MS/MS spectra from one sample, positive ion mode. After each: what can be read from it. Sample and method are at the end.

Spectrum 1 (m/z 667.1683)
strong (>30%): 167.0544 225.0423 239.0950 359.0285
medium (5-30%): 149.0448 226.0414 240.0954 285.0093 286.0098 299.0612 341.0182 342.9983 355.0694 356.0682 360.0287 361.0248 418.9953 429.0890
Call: Likely siloxane background ion. Estimated probability 0.95. Retention 12.6 min.

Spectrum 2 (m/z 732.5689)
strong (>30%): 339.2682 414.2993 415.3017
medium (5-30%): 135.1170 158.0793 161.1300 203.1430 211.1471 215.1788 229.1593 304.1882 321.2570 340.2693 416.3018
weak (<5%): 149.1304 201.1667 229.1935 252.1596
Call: Likely formula C44H77NO7 ([M+H]+, ion C44H78NO7+). Estimated probability 0.87. Retention 12.0 min.
Structure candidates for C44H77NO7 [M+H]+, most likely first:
CCCCCCC(O)CCCCCCCCCCC(=O)OC1CCC2(C)C(CCC3C2CC(O)C2(C)C(C(C)CCC(=O)NCC(=O)O)CCC32)C1 (in silico): 0.16
something else: 0.84
Peak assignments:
414.2993 C26H40NO3+
339.2682 C24H35O+
321.2570 C24H33+
252.1596 C14H22NO3+
229.1935 C17H25+
229.1593 C16H21O+
215.1788 C16H23+
211.1471 C16H19+
203.1430 C14H19O+
158.0793 C7H12NO3+
135.1170 C10H15+

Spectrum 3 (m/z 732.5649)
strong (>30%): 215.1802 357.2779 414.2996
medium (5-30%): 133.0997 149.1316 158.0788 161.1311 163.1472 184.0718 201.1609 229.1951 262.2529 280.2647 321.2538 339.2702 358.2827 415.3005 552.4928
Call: Likely formula C40H77NO10 ([M+H]+, ion C40H78NO10+). This scan alone may not settle the call. Estimated probability 0.72. Retention 11.6 min.
Peak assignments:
552.4928 C34H66NO4+ (loss of C6H12O6)
357.2779 C24H37O2+
339.2702 C24H35O+
321.2538 C24H33+
280.2647 C18H34NO+
262.2529 C18H32N+
229.1951 C17H25+
215.1802 C16H23+
163.1472 C12H19+
161.1311 C12H17+
149.1316 C11H17+
133.0997 C10H13+

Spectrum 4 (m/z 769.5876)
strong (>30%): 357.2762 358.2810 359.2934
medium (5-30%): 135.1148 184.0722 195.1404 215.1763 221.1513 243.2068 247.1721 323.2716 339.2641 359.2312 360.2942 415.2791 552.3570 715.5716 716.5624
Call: Tentative composition C48H79O7+. What was isolated is the M+2 isotope of that ion. Estimated probability 0.65. Retention 13.3 min.

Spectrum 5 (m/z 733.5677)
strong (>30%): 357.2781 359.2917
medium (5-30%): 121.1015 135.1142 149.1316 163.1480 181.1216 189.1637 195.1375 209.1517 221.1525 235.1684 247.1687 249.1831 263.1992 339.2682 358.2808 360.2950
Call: Tentative composition C48H77O5+. Estimated probability 0.69. Retention 13.3 min.
Structure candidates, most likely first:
CCC=CCC=CCC=CCC=CCC=CCCCCCCCC(=O)OC1CCC2(C)C(CCC3C2CC(O)C2(C)C(C(C)CCC(=O)O)CCC32)C1 as [M+H]+: 0.09
CC(CCC(=O)O)C1CCC2C3CCC4CC(OC(=O)CCC(C)C5CCC6C7CCC8CC(O)CCC8(C)C7CC(O)C56C)CCC4(C)C3CCC12C as [M+H-H2O]+: 0.08
CC(CCC(=O)OC1CCC2(C)C(C1)CC(O)C1C2CCC2(C)C(C(C)CCC(=O)O)CCC12)C1CCC2C3C(O)CC4CCCCC4(C)C3CCC12C as [M+H-H2O]+: 0.05
CC(CCC(=O)OC1CCC2(C)C(CCC3C2CC(O)C2(C)C(C(C)CCC(=O)O)CCC32)C1)C1CCC2C3CCC4CC(O)CCC4(C)C3CCC12C as [M+H-H2O]+: 0.05
CC(CCC(=O)OC1CCC2(C)C(C1)CC(O)C1C2CCC2(C)C(C(C)CCC(=O)O)CCC12)C1CCC2C3CCC4CC(O)CCC4(C)C3CCC12C as [M+H-H2O]+ (in silico): 0.04
something else: 0.69
Peak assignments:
359.2917 C24H39O2+
357.2781 C24H37O2+
339.2682 C24H35O+
263.1992 C17H27O2+
249.1831 C16H25O2+
247.1687 C16H23O2+
235.1684 C15H23O2+
221.1525 C14H21O2+
209.1517 C13H21O2+
195.1375 C12H19O2+
189.1637 C14H21+
181.1216 C11H17O2+
163.1480 C12H19+
149.1316 C11H17+
121.1015 C9H13+

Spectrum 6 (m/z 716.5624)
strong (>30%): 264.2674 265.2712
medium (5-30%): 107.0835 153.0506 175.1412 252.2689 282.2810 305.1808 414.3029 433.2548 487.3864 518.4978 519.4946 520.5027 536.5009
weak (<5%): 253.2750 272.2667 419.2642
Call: A weak lead: HexCer 34:1;O3, C40H77NO9, [M+H]+. Estimated probability 0.52. Retention 13.0 min.
Peak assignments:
536.5009 C34H66NO3+ (loss of C6H12O6)
520.5027 C34H66NO2+ (loss of C6H12O7)
519.4946 C38H63+ (loss of C2H15NO9)
518.4978 C34H64NO2+ (loss of C6H14O7)
419.2642 C21H39O8+
282.2810 C18H36NO+
264.2674 C18H34N+
252.2689 C17H34N+
107.0835 C8H11+

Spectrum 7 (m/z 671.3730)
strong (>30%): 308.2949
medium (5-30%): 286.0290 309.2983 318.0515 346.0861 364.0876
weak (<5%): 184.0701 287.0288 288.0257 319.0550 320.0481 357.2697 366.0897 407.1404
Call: Tentative composition C38H56ClN2O6+. Estimated probability 0.57. Retention 12.0 min.
Structure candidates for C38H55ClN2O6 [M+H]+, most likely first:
CCCCCCCCC=CCCCCCCCC(=O)NCCOCc1nc(C)c(C(=O)OC)c(-c2ccccc2Cl)c1C(=O)OCC (in silico): 0.21
something else: 0.79
Peak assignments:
364.0876 C25H15ClN+
308.2949 C20H38NO+

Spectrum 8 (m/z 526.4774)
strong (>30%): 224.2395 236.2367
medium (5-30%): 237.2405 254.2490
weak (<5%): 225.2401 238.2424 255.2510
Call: Tentative composition C32H64NO4+. Estimated probability 0.82. Retention 13.4 min.
Peak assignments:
254.2490 C16H32NO+
236.2367 C16H30N+
224.2395 C15H30N+

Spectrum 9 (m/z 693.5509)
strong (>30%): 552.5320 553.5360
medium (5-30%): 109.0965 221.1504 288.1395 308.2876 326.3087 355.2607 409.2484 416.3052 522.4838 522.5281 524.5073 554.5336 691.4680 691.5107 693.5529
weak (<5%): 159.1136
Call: Likely the lipid PE-Cer 35:0;O3 (C37H77N2O7P, [M+H]+). This scan alone may not settle the call. Estimated probability 0.79. Retention 12.2 min.
Peak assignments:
693.5529 C37H78N2O7P+ (precursor)
552.5320 C35H70NO3+ (loss of C2H8NO4P)
522.4838 C33H64NO3+ (loss of C4H14NO4P)
409.2484 C18H38N2O6P+
221.1504 C9H21N2O4+
159.1136 C7H15N2O2+

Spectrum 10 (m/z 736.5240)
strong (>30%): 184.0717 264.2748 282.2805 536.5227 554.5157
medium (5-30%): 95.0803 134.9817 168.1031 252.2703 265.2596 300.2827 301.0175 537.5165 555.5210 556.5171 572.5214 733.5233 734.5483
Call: Tentative composition C42H75NO7P+. This scan alone may not settle the call. Estimated probability 0.64. Retention 12.3 min.
Peak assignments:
554.5157 C34H68NO4+ (loss of C8H7O3P)
536.5227 C38H66N+
282.2805 C18H36NO+
252.2703 C17H34N+
184.0717 C5H15NO4P+
168.1031 C9H14NO2+

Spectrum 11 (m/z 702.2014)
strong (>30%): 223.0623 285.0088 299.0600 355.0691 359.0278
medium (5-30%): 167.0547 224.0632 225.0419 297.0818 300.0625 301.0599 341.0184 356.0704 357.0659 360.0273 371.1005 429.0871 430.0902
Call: Likely siloxane background ion. Estimated probability 0.95. Retention 12.6 min.

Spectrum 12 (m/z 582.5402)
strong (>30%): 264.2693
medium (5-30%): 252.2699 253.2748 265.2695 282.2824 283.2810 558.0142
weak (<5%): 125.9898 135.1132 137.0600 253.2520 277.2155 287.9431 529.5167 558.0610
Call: Likely formula C36H71NO4 ([M+H]+, ion C36H72NO4+). This scan alone may not settle the call. Estimated probability 0.80. Retention 13.0 min.
Peak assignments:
264.2693 C18H34N+
252.2699 C17H34N+

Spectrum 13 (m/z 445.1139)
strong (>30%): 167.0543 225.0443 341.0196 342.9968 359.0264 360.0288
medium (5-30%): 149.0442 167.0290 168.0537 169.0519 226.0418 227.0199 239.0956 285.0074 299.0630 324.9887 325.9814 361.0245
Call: Likely siloxane background ion. Estimated probability 0.95. Retention 12.6 min.

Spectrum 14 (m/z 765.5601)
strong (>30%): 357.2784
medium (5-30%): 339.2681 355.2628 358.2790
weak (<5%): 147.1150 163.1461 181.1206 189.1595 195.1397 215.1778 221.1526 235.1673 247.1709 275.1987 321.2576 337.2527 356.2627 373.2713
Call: Tentative composition C48H77O7+. Estimated probability 0.76. Retention 11.5 min.
Peak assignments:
357.2784 C24H37O2+
355.2628 C24H35O2+
339.2681 C24H35O+
275.1987 C18H27O2+

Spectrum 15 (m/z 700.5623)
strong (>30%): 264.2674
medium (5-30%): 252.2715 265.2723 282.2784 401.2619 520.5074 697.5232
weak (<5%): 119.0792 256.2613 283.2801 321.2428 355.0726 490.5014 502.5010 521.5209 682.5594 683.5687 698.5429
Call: A weak lead: HexCer 34:1;O2, C40H77NO8, [M+H]+. Estimated probability 0.53. Retention 13.4 min.
Peak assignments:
682.5594 C40H76NO7+ (loss of H2O)
520.5074 C34H66NO2+ (loss of C6H12O6)
282.2784 C18H36NO+
264.2674 C18H34N+

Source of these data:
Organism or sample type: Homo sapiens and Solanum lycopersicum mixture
Mass spectrometer: maXis
Study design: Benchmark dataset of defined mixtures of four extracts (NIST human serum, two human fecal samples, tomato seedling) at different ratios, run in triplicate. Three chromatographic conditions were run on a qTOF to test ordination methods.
Extract: 70/30 methanol/water, SPE Oasis HLB
Serum percent: 0
Material: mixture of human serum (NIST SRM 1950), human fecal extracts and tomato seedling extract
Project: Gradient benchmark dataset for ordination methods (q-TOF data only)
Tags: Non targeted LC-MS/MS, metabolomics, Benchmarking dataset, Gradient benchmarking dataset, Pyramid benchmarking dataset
